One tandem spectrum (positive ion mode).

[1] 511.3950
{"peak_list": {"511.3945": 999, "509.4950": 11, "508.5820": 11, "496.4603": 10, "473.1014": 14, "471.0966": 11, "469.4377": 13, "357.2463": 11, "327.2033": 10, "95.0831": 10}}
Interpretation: Tentative composition C28H56NaO6+. This ion alone may not settle the call. tR 1997 s.

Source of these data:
Sample origin: Bacillus
Acquired on: micrOTOF-Q II
Setting: marine, Antarctica
Material: bacterial culture extract
Medium: A1 liquid medium
Extract: ethyl acetate
Method: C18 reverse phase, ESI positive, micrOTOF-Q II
Insecticidal activity class: C
Title: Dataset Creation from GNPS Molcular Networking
